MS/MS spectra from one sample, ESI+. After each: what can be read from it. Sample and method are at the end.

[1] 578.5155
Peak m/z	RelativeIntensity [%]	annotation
578.5147	19	precursor
562.5120	9
561.5068	50
560.5040	100	C36H66NO3+
543.5059	6
542.4933	14	C36H64NO2+
447.3477	7
316.2848	17	C18H38NO3+
300.2892	10	C18H38NO2+
299.2767	8
298.2734	38	C18H36NO2+
282.2776	10	C18H36NO+
281.2686	9
280.2629	46	C18H34NO+
277.2153	14	C18H29O2+
264.2727	7
263.2610	9
262.2526	51	C18H32N+
245.2270	8	C18H29+
149.1326	8	C11H17+
147.1187	8
135.1169	10	C10H15+
133.1013	13	C10H13+
123.1168	9	C9H15+
121.1012	15	C9H13+
119.0856	9	C9H11+
109.1012	18	C8H13+
107.0857	12	C8H11+
105.0701	7	C8H9+
97.1012	10	C7H13+
95.0855	38	C7H11+
93.0700	18	C7H9+
91.0542	10	C7H7+
83.0857	13	C6H11+
81.0700	35	C6H9+
79.0544	11	C6H7+
Which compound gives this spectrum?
Likely formula C36H67NO4 ([M+H]+, ion C36H68NO4+). Retention 6.4 min.

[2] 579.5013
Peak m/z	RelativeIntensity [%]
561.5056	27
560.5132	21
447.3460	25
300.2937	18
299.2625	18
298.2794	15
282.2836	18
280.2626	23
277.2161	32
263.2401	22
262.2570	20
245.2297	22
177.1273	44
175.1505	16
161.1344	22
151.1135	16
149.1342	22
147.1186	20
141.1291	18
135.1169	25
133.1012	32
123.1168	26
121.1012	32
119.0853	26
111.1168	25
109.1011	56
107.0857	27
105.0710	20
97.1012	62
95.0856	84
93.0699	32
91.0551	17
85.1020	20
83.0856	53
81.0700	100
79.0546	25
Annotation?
By mass alone: 135.1169 C10H15+, 133.1012 C10H13+, 123.1168 C9H15+, 121.1012 C9H13+, 119.0853 C9H11+, 111.1168 C8H15+, 109.1011 C8H13+, 107.0857 C8H11+, 105.0710 C8H9+, 97.1012 C7H13+, 95.0856 C7H11+, 93.0699 C7H9+, 91.0551 C7H7+, 85.1020 C6H13+, 83.0856 C6H11+, 81.0700 C6H9+, 79.0546 C6H7+. Tentative formulas, best first: C36H67O5+ (score 0.11, explains 84%). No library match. Retention 6.5 min.

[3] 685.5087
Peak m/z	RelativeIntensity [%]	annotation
685.5060	100	precursor
666.6433	2
619.4399	6	C33H63O10+
617.5190	2
575.5032	51
574.4976	4
573.4817	6
551.5107	2
403.2513	4
350.2397	2
349.2354	16	C21H33O4+
348.2271	2
347.2200	17	C21H31O4+
339.1971	4	C22H27O3+
337.2778	5
313.2768	4
296.1884	4
283.2842	2
282.2822	6
264.2716	3
239.2389	2
169.0281	4
157.1236	2
134.9818	8
123.1179	4	C9H15+
121.1020	4	C9H13+
119.0863	2
109.1013	13	C8H13+
107.0860	2
97.1019	4	C7H13+
95.0855	18	C7H11+
93.0706	5	C7H9+
85.1018	6	C6H13+
83.0857	7	C6H11+
81.0701	15	C6H9+
79.0548	4	C6H7+
What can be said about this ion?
Tentative composition C35H73O12+. This spectrum alone may not be enough to confirm it. Retention 6.5 min.
Candidates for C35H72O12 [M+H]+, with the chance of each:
- CCCCCCCCCCCCCOCCOCCOCCOCCOCCOCCOCCOCCOCCOCCOCCO (17%)
- something else (83%)

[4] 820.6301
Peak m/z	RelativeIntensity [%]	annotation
820.6277	100	precursor
709.6171	2
482.3165	2
404.3552	1	C26H46NO2+
337.2801	1
293.2145	1	C21H27N+•
283.1172	4
265.1063	5
262.2573	2
247.0976	2	C14H15O4+
233.1757	1	C12H25O4+
219.1050	1	C16H13N+•
185.0435	1	C8H9O5+
175.1349	1	C12H17N+•
171.1195	1
168.1087	1
159.1189	1
149.1336	1	C11H17+
146.0946	1	C8H13NNa+
135.1180	1
134.9830	1
133.1017	1	C10H13+
133.0866	1
124.0811	2
123.1186	1
117.0922	3
115.0760	1	C6H11O2+
109.1023	2	C8H13+
107.0866	1	C8H11+
97.1021	1	C7H13+
95.0864	3	C7H11+
93.0705	1	C7H9+
89.0603	1
87.0446	1	C4H7O2+
81.0707	3	C6H9+
80.0549	1
Best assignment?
Tentatively the lipid HexCer 40:2;O3 (C46H87NO9, [M+Na]+). Another ion of the same compound would help confirm this. Retention 6.5 min.

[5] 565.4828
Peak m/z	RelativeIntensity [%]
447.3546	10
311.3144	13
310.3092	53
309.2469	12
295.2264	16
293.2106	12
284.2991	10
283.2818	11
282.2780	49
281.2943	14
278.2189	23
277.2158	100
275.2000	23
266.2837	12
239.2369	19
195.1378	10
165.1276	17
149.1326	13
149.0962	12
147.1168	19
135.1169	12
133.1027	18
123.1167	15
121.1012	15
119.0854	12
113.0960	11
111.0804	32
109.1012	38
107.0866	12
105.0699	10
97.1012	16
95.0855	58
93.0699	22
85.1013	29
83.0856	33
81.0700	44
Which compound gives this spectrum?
By mass alone: 149.1326 C11H17+, 147.1168 C11H15+, 135.1169 C10H15+, 123.1167 C9H15+, 121.1012 C9H13+, 119.0854 C9H11+, 109.1012 C8H13+, 107.0866 C8H11+, 105.0699 C8H9+, 97.1012 C7H13+, 95.0855 C7H11+, 93.0699 C7H9+, 85.1013 C6H13+, 83.0856 C6H11+, 81.0700 C6H9+. No confident formula. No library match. Retention 6.5 min.

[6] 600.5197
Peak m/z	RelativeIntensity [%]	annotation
447.3555	11
321.2393	16
309.2412	22	C19H33O3+
295.2251	15	C18H31O3+
278.2193	25
277.2156	100	C18H29O2+
259.2059	9	C18H27O+
239.2368	20	C16H31O+
227.1642	13	C13H23O3+
195.1379	25	C12H19O2+
177.1301	8
173.1174	17	C9H17O3+
165.1274	18	C11H17O+
161.1324	8	C12H17+
159.1169	13	C12H15+
151.1117	14	C10H15O+
149.1324	21	C11H17+
147.1169	13	C11H15+
135.1169	14	C10H15+
133.1011	15	C10H13+
123.1168	14	C9H15+
121.1012	16	C9H13+
119.0855	11	C9H11+
113.0960	12	C7H13O+
111.0805	30	C7H11O+
109.1012	36	C8H13+
107.0857	16	C8H11+
99.0806	9	C6H11O+
97.1013	16	C7H13+
95.0855	56	C7H11+
93.0699	18	C7H9+
91.0545	9	C7H7+
85.1013	21	C6H13+
83.0856	22	C6H11+
81.0700	47	C6H9+
79.0543	11	C6H7+
Which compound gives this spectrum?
Likely formula C35H66O6 ([M+NH4]+, ion C35H70NO6+). Retention 6.5 min.

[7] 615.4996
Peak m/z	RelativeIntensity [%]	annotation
599.5126	10
447.3507	17
339.2928	11
337.2789	22
335.2592	11	C21H35O3+
335.2244	55
333.2062	10	C20H29O4+
295.2303	27
278.2219	10
277.2163	40	C18H29O2+
261.2243	10
195.1022	20	C11H15O3+
175.1508	20
173.1350	22
161.1346	24
159.1194	21
149.1344	32
147.1185	31
145.1029	31
135.1183	25
133.1011	39	C10H13+
131.0869	22
123.1182	32
121.1014	56	C9H13+
119.0857	43	C9H11+
109.1024	57
107.0857	45	C8H11+
105.0709	27	C8H9+
97.1021	35	C7H13+
95.0856	100	C7H11+
93.0698	46	C7H9+
91.0550	24	C7H7+
85.1019	9	C6H13+
83.0856	37	C6H11+
81.0701	92	C6H9+
79.0551	22	C6H7+
Which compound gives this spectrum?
Likely formula C39H66O5 ([M+H]+, ion C39H67O5+). Likely class: Glycerolipids. Retention 6.4 min.

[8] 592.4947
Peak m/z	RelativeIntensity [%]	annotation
447.3463	5	C28H47O4+
310.3088	12	C20H40NO+
296.2297	19
295.2262	100	C18H31O3+
278.2190	15
277.2159	80	C18H29O2+
277.1874	4
259.2097	4
221.1569	4
165.1275	11	C11H17O+
163.1145	4
159.1190	4
151.1118	8	C10H15O+
149.1327	5	C11H17+
147.1172	7	C11H15+
139.1116	5	C9H15O+
137.0964	6	C9H13O+
135.1168	7	C10H15+
133.1012	6	C10H13+
125.0975	4
123.1180	4	C9H15+
121.1013	12	C9H13+
119.0856	6	C9H11+
113.0964	9	C7H13O+
109.1014	9	C8H13+
107.0856	9	C8H11+
105.0700	6	C8H9+
99.0816	5	C6H11O+
97.1013	7	C7H13+
95.0856	14	C7H11+
93.0699	14	C7H9+
91.0552	4	C7H7+
85.1014	7	C6H13+
83.0864	5	C6H11+
81.0701	16	C6H9+
79.0544	7	C6H7+
Best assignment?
Likely formula C36H62O5 ([M+NH4]+, ion C36H66NO5+). Retention 6.4 min.

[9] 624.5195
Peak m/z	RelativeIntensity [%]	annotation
447.3464	10
325.2371	8	C19H33O4+
308.2295	23
307.2260	100	C19H31O3+
294.2142	13
293.2106	56	C18H29O3+
277.2159	16	C18H29O2+
276.2031	10
275.2002	44	C18H27O2+
265.2521	8	C18H33O+
257.1899	10	C18H25O+
227.1641	18	C13H23O3+
195.1379	41	C12H19O2+
177.1274	30	C12H17O+
173.1172	11	C9H17O3+
167.1429	11	C11H19O+
161.0961	8	C11H13O+
159.1169	16	C12H15+
155.1066	30	C9H15O2+
152.1153	9
151.1118	86	C10H15O+
149.1325	17	C11H17+
137.0961	25	C9H13O+
135.1168	11	C10H15+
133.1012	12	C10H13+
121.1012	13	C9H13+
119.0855	14	C9H11+
109.1012	22	C8H13+
107.0856	9	C8H11+
99.0805	53	C6H11O+
95.0856	34	C7H11+
95.0491	8	C6H7O+
93.0699	17	C7H9+
91.0539	7	C7H7+
83.0856	8	C6H11+
81.0700	20	C6H9+
Annotation?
Tentative composition C37H70NO6+. Retention 6.6 min.
Candidates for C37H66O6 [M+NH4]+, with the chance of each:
- CCCCCCCCC=CCCCCCCCC(=O)OC(C=CC(O)CCCCC)C(=O)CCCCCCCC(=O)OC (in silico) (10%)
- something else (90%)

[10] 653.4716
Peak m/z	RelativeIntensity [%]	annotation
653.4750	100	precursor
374.2424	2
373.2355	13
337.2800	3
318.2116	10
317.2085	45	C18H30NaO3+
317.1734	2
239.0590	2
195.1401	1
109.1023	3	C8H13+
107.0864	1
95.0864	4	C7H11+
81.0703	3	C6H9+
What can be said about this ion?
Likely formula C39H66O6 ([M+Na]+, ion C39H66NaO6+). Retention 6.4 min.

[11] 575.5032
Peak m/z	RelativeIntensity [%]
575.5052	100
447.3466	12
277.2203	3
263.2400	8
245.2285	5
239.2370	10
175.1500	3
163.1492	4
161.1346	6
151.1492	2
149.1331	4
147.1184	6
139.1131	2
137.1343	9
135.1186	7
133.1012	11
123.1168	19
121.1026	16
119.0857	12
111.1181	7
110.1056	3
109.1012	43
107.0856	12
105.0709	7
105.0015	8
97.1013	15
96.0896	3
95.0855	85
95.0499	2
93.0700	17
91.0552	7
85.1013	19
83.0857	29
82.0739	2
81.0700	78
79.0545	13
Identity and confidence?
Tentative formulas, best first: C37H67O4+ (score 0.64, explains 82%). Assuming C37H67O4+: assigned ions: 447.3466 C28H47O4+, 239.2370 C16H31O+, 163.1492 C12H19+, 149.1331 C11H17+, 133.1012 C10H13+, 123.1168 C9H15+, 119.0857 C9H11+, 109.1012 C8H13+, 107.0856 C8H11+, 105.0709 C8H9+, 97.1013 C7H13+, 95.0855 C7H11+, 93.0700 C7H9+, 91.0552 C7H7+, 85.1013 C6H13+, 83.0857 C6H11+, 81.0700 C6H9+, 79.0545 C6H7+. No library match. Retention 6.5 min.

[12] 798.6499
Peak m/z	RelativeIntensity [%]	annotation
732.4639	7
731.4589	18
619.5981	3
618.5845	6	C40H76NO3+
602.5842	5	C40H76NO2+
601.5750	9
600.5721	16	C40H74NO2+
521.3107	5
519.2921	6
356.3581	3
280.2631	8	C18H34NO+
263.2564	23
262.2526	100	C18H32N+
250.2524	7	C17H32N+
245.2261	5	C18H29+
233.2296	2
184.0758	3
156.9657	3
147.1189	3
135.1182	4
133.1029	5
123.1182	3
121.1014	6	C9H13+
119.0868	4
109.1023	4
107.0866	4
105.0711	3
97.1018	2
95.0865	7	C7H11+
94.0652	4	C6H8N+
93.0707	4
91.0547	2
85.0291	2
83.0865	3
81.0701	7	C6H9+
79.0551	2
Annotation?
Tentatively the lipid HexCer 40:2;O3 (C46H87NO9, [M+H]+). Retention 6.5 min.

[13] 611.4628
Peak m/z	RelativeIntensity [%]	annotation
611.4636	51	precursor
333.2459	8
320.2274	19
319.2242	100	C18H32NaO3+
319.1900	5
315.2285	11	C19H32NaO2+
302.2161	7
301.2131	31	C18H30NaO2+
239.0590	4
95.0856	6	C7H11+
81.0709	6	C6H9+
Identity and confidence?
Likely formula C37H64O5 ([M+Na]+, ion C37H64NaO5+). Retention 6.4 min.

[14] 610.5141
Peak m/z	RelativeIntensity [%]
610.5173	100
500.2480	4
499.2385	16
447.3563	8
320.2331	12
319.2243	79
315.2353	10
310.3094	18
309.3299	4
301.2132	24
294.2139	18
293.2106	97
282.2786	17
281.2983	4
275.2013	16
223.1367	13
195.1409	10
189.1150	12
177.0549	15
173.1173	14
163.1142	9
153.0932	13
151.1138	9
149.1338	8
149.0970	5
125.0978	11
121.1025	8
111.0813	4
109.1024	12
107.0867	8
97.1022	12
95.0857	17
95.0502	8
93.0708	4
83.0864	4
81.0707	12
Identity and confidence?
By mass alone: 149.0970 C10H13O+, 97.1022 C7H13+, 95.0857 C7H11+, 95.0502 C6H7O+, 81.0707 C6H9+. No confident formula. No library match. Retention 6.4 min.

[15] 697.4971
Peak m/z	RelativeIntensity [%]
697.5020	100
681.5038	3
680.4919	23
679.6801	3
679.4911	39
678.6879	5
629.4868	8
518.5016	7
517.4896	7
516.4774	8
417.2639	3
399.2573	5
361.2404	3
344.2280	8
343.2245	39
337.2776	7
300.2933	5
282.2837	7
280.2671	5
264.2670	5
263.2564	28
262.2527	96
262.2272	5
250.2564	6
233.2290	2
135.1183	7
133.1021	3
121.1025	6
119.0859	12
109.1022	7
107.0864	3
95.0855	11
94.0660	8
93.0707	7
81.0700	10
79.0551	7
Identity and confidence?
By mass alone: 119.0859 C9H11+, 109.1022 C8H13+, 95.0855 C7H11+, 94.0660 C6H8N+, 93.0707 C7H9+, 81.0700 C6H9+, 79.0551 C6H7+. No confident formula. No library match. Retention 6.4 min.

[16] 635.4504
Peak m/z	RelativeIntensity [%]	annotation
635.4487	100	precursor
612.8411	1
524.3376	4
523.3253	11	C27H48NaO8+
411.2054	2
339.2198	1
338.1639	1
334.2523	1
307.1944	1
264.7846	1
262.2520	6
262.2317	1
262.1909	1
203.1290	1	C10H19O4+
155.1084	2
148.1900	1
133.1019	1	C10H13+
127.1143	1
125.0978	2
123.1178	1	C9H15+
121.1024	1
109.1022	4	C8H13+
107.0857	1	C8H11+
95.0865	4	C7H11+
93.0707	2	C7H9+
89.0606	2
82.0428	1
81.0708	6	C6H9+
79.0552	1	C6H7+
Annotation?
Tentative composition C35H64NaO8+. Retention 6.5 min.

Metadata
Sample origin: Zea mays with Bacillus subtilis
Acquired on: Q-Exactive
Preparation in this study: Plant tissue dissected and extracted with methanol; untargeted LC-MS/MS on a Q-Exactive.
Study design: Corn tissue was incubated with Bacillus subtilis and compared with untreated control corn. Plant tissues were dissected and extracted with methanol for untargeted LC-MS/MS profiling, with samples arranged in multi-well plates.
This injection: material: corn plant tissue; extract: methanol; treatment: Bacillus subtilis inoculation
Data set: Corn-Bacillus Interaction V
